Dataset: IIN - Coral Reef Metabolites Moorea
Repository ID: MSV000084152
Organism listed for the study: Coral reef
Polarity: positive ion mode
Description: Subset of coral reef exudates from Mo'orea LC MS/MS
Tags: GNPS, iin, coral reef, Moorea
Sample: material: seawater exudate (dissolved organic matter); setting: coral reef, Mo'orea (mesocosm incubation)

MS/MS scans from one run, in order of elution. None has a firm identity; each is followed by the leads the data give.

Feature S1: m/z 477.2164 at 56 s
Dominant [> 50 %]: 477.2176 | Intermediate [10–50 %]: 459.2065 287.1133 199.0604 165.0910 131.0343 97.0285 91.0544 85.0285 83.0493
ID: Neutral losses: H2O to 459.2065. Fragments with one fitting formula: 131.0343 C5H7O4+, 97.0285 C5H5O2+, 91.0544 C7H7+, 85.0285 C4H5O2+, 83.0493 C5H7O+. Ranked ion formulas (unconfirmed): C22H37O9S+ (100% of fragment height).

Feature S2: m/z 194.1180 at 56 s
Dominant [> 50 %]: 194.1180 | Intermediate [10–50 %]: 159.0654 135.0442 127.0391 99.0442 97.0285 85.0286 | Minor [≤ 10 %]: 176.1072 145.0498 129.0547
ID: Neutral losses: H2O to 176.1072, C3H9N to 135.0442. Ranked ion formulas (unconfirmed): C11H16NO2+ (62% of fragment height). If right, neutral C11H15NO2, [M+H]+. If C11H16NO2+: peaks explained: 176.1072 C11H14NO+, 135.0442 C8H7O2+, 99.0442 C5H7O2+, 97.0285 C5H5O2+, 85.0286 C4H5O2+.

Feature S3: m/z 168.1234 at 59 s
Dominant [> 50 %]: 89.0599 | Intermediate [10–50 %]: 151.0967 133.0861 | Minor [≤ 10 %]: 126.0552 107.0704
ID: Likely Triethylene glycol, OCCOCCOCCO (C6H14O4, [M+NH4]+). Class: Organooxygen compounds.
Possible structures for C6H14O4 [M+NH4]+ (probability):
- Triethylene glycol, OCCOCCOCCO: 81%
- something else: 19%
Fragment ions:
- 151.0967: C6H15O4+
- 133.0861: C6H13O3+
- 107.0704: C4H11O3+ from *OCCOCCO
- 89.0599: C4H9O2+ from *CCOCCO

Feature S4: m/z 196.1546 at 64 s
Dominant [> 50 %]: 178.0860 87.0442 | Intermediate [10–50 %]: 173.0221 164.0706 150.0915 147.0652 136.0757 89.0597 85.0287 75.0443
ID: Best ion formula, uncertain: C8H22NO4+.

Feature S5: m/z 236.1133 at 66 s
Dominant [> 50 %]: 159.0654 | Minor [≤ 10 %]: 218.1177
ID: Likely triacetin, CC(=O)OCC(COC(C)=O)OC(C)=O (C9H14O6, [M+NH4]+).
Possible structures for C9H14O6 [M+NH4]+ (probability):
- triacetin, CC(=O)OCC(COC(C)=O)OC(C)=O: 81%
- 1,1-diacetyloxypropan-2-yl acetate, CC(=O)OC(C)C(OC(C)=O)OC(C)=O: 4%
- something else: 15%
Fragment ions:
- 159.0654: C7H11O4+

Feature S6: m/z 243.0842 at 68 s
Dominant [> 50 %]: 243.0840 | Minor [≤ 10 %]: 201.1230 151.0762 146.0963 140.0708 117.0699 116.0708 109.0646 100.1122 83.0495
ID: Best ion formula, uncertain: C9H16NaO6+.

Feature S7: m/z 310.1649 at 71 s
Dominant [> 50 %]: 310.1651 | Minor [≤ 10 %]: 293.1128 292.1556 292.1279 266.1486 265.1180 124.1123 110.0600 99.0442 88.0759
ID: Best ion formula, uncertain: C16H24NO5+. This ion alone may not settle the call.
Fragment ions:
- 310.1651: C16H24NO5+ (precursor)
- 292.1556: C16H22NO4+
- 124.1123: C8H14N+
- 110.0600: C6H8NO+
- 99.0442: C5H7O2+
- 88.0759: C4H10NO+

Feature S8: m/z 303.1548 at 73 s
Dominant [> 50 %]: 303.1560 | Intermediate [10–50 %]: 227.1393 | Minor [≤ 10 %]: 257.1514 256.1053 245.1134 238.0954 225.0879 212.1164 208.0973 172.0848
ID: Ranked ion formulas (unconfirmed): C13H23N2O6+ (79% of fragment height). If right, neutral C13H22N2O6, [M+H]+. If C13H23N2O6+: assigned ions: 245.1134 C10H17N2O5+, 227.1393 C11H19N2O3+, 225.0879 C10H13N2O4+, 208.0973 C11H14NO3+.
